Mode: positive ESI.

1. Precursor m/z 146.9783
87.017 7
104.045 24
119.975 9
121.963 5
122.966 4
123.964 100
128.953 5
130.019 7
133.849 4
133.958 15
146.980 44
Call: Reads as inorganic or metal-containing ion. A better scan would help confirm this. RT = 8.6 min

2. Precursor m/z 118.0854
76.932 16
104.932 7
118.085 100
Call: Tentative composition C5H12NO2+. A better scan would help confirm this. RT = 8.5 min

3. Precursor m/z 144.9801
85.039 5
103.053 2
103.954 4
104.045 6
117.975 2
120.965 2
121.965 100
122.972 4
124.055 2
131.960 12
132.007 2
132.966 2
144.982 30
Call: Reads as inorganic or metal-containing ion. RT = 8.7 min

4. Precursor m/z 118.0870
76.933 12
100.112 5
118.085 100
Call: Tentative composition C5H12NO2+. A better scan would help confirm this. RT = 8.6 min

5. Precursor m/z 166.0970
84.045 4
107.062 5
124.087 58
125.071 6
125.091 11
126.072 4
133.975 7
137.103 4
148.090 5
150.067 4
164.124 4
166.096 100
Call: Mass differences fit C2H2O to 124.087. Formula candidates: C8H12N3O+ (46% of fragment height). The first would be C8H11N3O as [M+H]+. Under C8H12N3O+: assigned ions: 150.067 C7H8N3O+, 125.071 C6H9N2O+, 124.087 C6H10N3+, 84.045 C4H6NO+. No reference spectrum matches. RT = 8.4 min

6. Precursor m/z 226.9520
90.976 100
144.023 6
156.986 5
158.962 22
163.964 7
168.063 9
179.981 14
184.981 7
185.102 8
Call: Reads as inorganic or metal-containing ion. RT = 8.7 min

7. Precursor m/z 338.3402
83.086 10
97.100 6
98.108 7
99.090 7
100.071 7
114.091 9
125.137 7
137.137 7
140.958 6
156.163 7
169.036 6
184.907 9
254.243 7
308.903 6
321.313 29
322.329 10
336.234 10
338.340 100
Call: Composition C22H44NO+; not identified further. A better scan would help confirm this. RT = 8.3 min

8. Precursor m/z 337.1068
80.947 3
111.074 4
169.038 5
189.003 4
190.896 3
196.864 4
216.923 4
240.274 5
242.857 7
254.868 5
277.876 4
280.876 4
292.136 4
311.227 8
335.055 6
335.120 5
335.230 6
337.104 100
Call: Tentative composition C18H18NaO5+. A better scan would help confirm this. RT = 8.6 min

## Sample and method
Instrument: impact
This injection: run type: blank; method: C18 reverse phase, ESI positive, Maxis Impact HD
Title: Malawi Legume Study
Keywords: Stool, metabolomics
